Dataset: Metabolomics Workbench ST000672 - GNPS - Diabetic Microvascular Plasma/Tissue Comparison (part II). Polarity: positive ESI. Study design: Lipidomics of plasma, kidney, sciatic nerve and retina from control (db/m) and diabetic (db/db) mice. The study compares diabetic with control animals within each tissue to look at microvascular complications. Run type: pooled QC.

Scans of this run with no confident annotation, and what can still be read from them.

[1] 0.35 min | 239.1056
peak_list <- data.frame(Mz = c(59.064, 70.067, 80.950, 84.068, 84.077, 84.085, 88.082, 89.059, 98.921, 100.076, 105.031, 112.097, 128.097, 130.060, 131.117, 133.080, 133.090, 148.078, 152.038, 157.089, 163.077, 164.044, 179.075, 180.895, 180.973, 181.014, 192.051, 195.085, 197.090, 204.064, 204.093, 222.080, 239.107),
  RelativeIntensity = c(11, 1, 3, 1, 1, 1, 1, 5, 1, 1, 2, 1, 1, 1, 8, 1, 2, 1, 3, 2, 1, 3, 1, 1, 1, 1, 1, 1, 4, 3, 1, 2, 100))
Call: Ion formula probably C8H19N2O4S+.

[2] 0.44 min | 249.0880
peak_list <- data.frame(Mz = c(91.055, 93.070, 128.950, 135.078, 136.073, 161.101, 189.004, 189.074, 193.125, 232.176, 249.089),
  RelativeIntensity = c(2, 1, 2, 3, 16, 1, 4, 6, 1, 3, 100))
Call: Low-mass fragments fit 93.070 C7H9+, 91.055 C7H7+. No formula scored well. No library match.

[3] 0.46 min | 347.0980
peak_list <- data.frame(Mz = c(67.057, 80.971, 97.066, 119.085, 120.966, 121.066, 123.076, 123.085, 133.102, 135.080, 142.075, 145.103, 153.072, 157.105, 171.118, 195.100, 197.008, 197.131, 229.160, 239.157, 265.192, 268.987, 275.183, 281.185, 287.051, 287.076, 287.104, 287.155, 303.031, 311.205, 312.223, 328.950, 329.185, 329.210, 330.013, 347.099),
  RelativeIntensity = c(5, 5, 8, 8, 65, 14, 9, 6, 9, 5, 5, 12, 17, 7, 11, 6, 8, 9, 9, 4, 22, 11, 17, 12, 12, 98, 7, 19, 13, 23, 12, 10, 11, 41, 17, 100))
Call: Mass differences fit C2H4O2 to 287.076. Low-mass fragments fit 171.118 C13H15+, 133.102 C10H13+, 119.085 C9H11+, 97.066 C6H9O+. No formula scored well. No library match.

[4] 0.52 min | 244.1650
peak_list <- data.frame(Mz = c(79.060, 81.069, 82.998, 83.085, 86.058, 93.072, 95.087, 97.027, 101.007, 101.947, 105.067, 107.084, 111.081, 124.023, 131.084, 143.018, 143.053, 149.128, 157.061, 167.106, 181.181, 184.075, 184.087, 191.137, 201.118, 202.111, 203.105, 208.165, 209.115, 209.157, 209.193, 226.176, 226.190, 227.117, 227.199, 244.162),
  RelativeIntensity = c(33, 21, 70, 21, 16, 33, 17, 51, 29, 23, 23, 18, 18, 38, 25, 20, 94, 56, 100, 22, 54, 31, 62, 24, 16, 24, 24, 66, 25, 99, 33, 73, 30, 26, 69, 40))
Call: Low-mass fragments fit 149.128 C6H17N2O2+, 83.085 C6H11+. No formula scored well. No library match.

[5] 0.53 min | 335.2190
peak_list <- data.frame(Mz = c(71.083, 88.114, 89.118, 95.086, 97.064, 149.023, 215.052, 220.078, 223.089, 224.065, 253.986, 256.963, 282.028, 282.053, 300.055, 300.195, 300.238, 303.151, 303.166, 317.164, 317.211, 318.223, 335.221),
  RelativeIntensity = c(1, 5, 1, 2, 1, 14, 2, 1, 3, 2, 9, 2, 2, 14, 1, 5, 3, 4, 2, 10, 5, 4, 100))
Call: Ion formula probably C18H32NaO4+. The call may need more than this one scan.

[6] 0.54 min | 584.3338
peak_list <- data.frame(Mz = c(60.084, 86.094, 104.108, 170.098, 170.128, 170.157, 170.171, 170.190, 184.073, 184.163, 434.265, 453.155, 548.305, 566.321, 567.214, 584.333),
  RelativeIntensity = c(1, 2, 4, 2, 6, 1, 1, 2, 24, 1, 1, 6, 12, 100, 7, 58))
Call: Tentatively the lipid LPC 22:6;O (C30H50NO8P, [M+H]+).
Assigned peaks: m/z 184.073 C5H15NO4P+; m/z 566.321 C30H49NO7P+ (H2O lost); m/z 584.333 C30H51NO8P+ precursor

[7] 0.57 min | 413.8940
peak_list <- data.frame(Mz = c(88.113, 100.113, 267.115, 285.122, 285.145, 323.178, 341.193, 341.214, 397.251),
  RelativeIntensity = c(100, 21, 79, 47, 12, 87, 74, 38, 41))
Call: Low-mass fragments fit 100.113 C6H14N+, 88.113 C5H14N+. No formula scored well. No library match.

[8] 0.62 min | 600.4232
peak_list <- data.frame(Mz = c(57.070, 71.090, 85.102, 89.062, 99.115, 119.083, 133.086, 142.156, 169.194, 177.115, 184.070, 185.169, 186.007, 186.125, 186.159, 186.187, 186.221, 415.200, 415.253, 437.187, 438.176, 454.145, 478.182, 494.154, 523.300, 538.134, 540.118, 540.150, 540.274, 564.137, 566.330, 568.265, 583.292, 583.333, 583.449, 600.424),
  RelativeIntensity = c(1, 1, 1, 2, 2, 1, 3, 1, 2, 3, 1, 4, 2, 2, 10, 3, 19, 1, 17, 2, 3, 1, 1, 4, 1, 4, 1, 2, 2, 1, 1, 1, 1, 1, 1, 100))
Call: Low-mass fragments fit 85.102 C6H13+, 57.070 C4H9+. No formula scored well. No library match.
